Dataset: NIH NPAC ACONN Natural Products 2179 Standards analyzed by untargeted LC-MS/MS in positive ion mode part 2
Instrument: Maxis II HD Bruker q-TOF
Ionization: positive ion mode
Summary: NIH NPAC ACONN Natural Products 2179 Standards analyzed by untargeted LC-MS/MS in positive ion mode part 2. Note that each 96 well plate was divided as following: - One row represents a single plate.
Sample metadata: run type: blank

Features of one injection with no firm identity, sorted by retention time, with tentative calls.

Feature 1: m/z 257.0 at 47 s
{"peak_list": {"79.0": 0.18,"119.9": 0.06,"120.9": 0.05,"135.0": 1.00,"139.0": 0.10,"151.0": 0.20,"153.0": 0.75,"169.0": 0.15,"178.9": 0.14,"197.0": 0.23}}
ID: Reads as inorganic or metal-containing ion. Confidence 0.80.

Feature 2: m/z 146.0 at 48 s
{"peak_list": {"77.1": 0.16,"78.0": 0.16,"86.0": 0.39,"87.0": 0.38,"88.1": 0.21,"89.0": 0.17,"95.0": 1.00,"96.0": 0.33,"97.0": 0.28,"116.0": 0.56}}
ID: Reads as inorganic or metal-containing ion. A better scan would help confirm this. Confidence 0.71.

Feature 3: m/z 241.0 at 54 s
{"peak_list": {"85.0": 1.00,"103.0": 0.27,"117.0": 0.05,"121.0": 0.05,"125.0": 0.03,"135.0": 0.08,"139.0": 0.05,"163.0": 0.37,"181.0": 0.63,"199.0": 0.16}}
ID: Reads as inorganic or metal-containing ion. Confidence 0.80.

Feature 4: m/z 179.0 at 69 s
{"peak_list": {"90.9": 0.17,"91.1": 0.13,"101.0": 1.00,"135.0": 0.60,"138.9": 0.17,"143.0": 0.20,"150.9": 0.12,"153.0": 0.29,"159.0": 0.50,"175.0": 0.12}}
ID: Reads as calcium adduct ion (CaC3H11N2O2S+). Confidence 0.65.

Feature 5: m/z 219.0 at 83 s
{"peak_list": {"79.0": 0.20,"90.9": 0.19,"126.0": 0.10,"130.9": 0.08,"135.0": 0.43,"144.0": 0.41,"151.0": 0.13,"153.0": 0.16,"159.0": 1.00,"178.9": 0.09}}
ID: Reads as inorganic or metal-containing ion. Confidence 0.80.

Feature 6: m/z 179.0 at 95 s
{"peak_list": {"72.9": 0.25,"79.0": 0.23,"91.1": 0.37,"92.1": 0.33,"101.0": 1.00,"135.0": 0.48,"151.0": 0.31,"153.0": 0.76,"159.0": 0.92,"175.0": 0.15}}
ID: Ion formula probably C4H12NaO2S2+. A better scan would help confirm this.

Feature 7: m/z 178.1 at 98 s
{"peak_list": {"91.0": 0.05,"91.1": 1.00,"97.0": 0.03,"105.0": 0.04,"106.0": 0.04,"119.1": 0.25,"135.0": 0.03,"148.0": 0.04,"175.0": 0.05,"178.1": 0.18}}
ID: Ion formula probably C11H16NO+. A better scan would help confirm this. Confidence 0.86.

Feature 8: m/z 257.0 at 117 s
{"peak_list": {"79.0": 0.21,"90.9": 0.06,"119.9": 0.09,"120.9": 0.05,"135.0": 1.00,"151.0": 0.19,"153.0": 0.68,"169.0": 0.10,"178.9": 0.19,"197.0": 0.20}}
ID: Reads as inorganic or metal-containing ion. Confidence 0.80.

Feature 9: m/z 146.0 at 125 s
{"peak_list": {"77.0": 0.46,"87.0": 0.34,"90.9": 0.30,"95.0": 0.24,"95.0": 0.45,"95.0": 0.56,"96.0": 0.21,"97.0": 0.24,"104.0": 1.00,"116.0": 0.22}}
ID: Reads as inorganic or metal-containing ion. A better scan would help confirm this. Confidence 0.73.

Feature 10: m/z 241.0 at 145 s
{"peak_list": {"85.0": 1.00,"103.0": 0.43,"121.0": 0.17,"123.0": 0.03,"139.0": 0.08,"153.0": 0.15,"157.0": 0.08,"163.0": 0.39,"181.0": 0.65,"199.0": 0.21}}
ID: Reads as inorganic or metal-containing ion. Confidence 0.80.

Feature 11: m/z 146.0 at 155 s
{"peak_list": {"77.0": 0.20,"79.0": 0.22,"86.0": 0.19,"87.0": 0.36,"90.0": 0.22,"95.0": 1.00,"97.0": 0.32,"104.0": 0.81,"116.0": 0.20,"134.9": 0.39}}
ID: Reads as inorganic or metal-containing ion. A better scan would help confirm this. Confidence 0.66.

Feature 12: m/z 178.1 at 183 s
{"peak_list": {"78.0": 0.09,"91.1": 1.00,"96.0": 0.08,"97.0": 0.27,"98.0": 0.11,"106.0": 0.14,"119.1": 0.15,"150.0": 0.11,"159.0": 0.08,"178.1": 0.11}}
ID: Ion formula probably C11H16NO+. A better scan would help confirm this. Confidence 0.89.
Ranked candidates for C11H16NO [M]+: (2-formylphenyl)methyl-trimethylazanium, C[N+](C)(C)Cc1ccccc1C=O, p=0.31 | (4-formylphenyl)methyl-trimethylazanium, C[N+](C)(C)Cc1ccc(C=O)cc1, p=0.20 | trimethyl-(2-oxo-1-phenylethyl)azanium, C[N+](C)(C)C(C=O)c1ccccc1, p=0.04 | trimethyl(phenacyl)azanium, C[N+](C)(C)CC(=O)c1ccccc1, p=0.04 | other, p=0.41

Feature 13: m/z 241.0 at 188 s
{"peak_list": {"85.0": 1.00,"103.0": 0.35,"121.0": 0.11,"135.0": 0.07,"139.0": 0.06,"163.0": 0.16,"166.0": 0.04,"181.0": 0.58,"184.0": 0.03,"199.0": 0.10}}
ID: Reads as inorganic or metal-containing ion. Confidence 0.80.

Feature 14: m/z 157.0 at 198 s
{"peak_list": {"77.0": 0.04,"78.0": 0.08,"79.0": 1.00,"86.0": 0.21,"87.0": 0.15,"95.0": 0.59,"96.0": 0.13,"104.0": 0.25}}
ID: Ion formula probably C4H13O2S2+. A better scan would help confirm this.

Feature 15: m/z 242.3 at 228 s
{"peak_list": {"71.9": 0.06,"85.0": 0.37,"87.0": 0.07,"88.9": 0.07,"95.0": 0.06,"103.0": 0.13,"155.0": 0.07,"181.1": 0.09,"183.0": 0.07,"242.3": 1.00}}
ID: Ion formula probably C16H36N+. A better scan would help confirm this.

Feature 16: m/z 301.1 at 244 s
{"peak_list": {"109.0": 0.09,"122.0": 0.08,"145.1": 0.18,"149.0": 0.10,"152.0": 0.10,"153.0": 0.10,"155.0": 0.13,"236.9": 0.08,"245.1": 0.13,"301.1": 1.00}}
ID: Ion formula probably C16H22NaO4+. This ion alone may not settle the call.

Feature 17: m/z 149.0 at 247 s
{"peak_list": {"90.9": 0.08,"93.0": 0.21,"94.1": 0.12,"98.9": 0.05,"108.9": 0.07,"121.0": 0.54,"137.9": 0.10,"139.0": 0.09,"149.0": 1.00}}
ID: Ion formula probably C8H5O3+.

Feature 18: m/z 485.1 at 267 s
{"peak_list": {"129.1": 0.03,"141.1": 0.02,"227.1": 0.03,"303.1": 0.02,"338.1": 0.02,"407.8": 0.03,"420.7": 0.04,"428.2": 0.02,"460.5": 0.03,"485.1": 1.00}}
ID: Ion formula C23H21F3N2NaO3S+; adduct and structure open. This ion alone may not settle the call.

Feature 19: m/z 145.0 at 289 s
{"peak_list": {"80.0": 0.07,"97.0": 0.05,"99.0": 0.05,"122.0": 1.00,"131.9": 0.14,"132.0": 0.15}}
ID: Reads as inorganic or metal-containing ion. A better scan would help confirm this. Confidence 0.59.

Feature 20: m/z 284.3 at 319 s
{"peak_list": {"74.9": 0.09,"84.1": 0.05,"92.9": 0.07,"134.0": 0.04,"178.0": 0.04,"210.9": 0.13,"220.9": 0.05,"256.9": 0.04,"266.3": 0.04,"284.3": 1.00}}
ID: Ion formula probably C18H38NO+. A better scan would help confirm this.

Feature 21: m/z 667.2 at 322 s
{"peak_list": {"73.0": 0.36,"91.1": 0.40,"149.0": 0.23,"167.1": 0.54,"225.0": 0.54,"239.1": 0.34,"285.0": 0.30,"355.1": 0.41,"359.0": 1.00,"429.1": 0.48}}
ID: Reads as siloxane background ion. Confidence 0.95.

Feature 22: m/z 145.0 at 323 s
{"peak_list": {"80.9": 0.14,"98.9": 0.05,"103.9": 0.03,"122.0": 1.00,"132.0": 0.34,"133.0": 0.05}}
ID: Ion formula probably C5H2N2NaS+. A better scan would help confirm this.

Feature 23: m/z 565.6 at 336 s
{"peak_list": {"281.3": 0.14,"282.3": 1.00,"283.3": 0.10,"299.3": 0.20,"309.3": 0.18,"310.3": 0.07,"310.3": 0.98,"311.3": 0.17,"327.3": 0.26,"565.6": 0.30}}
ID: Tentatively N-[2-(hexadecanoylamino)ethyl]octadecanamide, CCCCCCCCCCCCCCCCCC(=O)NCCNC(=O)CCCCCCCCCCCCCCC or a related isomer (C36H72N2O2, [M+H]+). A better scan would help confirm this. Confidence 0.55.
Ranked candidates for C36H72N2O2 [M+H]+: N-[2-(hexadecanoylamino)ethyl]octadecanamide, CCCCCCCCCCCCCCCCCC(=O)NCCNC(=O)CCCCCCCCCCCCCCC, p=0.55 | other, p=0.45

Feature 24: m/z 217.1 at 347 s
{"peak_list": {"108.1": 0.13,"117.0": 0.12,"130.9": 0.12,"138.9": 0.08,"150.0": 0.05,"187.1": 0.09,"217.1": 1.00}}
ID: Reads as inorganic or metal-containing ion. A better scan would help confirm this. Confidence 0.51.

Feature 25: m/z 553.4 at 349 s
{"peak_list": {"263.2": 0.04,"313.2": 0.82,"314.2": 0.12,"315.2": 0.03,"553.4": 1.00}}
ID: Likely formula C30H58O5S ([M+Na]+, ion C30H58NaO5S+). Confidence 0.71.
Ranked candidates for C30H58O5S [M+Na]+: Didodecyl 3,3'-sulphinylbispropionate, CCCCCCCCCCCCOC(=O)CC[S+]([O-])CCC(=O)OCCCCCCCCCCCC, p=0.37 | other, p=0.63

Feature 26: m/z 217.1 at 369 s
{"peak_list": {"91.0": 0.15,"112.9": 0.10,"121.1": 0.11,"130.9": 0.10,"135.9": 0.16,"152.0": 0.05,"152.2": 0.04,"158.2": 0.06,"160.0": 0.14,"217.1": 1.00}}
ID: Reads as inorganic or metal-containing ion. A better scan would help confirm this. Confidence 0.75.

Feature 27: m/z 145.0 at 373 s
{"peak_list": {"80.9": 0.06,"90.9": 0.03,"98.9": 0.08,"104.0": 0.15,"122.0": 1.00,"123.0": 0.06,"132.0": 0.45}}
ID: Ion formula probably C5H2N2NaS+. A better scan would help confirm this.

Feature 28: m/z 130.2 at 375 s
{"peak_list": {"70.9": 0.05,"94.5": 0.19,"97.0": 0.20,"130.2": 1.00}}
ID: Ion formula probably C8H20N+. A better scan would help confirm this.

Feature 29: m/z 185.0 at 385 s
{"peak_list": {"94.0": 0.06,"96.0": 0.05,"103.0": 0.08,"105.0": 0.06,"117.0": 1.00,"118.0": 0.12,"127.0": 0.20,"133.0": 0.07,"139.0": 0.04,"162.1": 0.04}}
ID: Reads as inorganic or metal-containing ion. Confidence 0.80.

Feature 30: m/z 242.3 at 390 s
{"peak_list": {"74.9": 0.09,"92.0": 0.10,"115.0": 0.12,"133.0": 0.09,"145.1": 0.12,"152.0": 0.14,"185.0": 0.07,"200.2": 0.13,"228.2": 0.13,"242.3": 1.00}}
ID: Ion formula probably C16H36N+. A better scan would help confirm this.

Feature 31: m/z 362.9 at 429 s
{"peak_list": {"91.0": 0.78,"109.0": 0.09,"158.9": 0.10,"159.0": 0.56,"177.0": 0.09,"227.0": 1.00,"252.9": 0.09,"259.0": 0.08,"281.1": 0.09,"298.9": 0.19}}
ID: Reads as inorganic or metal-containing ion. Confidence 0.80.

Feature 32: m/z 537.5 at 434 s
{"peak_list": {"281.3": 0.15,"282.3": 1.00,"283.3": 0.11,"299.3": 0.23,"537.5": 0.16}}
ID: Tentatively N-[2-(hexadecanoylamino)ethyl]hexadecanamide, CCCCCCCCCCCCCCCC(=O)NCCNC(=O)CCCCCCCCCCCCCCC or a related isomer (C34H68N2O2, [M+H]+). Likely class: Fatty Acyls. Confidence 0.68.
Ranked candidates for C34H68N2O2 [M+H]+: N-[2-(hexadecanoylamino)ethyl]hexadecanamide, CCCCCCCCCCCCCCCC(=O)NCCNC(=O)CCCCCCCCCCCCCCC, p=0.68 | other, p=0.32

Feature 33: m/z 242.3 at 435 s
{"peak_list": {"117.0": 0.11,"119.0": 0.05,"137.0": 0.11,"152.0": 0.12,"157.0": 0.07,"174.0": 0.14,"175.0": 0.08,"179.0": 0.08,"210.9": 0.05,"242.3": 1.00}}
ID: Ion formula probably C16H36N+. A better scan would help confirm this.

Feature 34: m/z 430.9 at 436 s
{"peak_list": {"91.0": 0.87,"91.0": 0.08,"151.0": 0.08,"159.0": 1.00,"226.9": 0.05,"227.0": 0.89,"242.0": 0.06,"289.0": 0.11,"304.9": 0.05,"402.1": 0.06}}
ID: Reads as inorganic or metal-containing ion. Confidence 0.80.
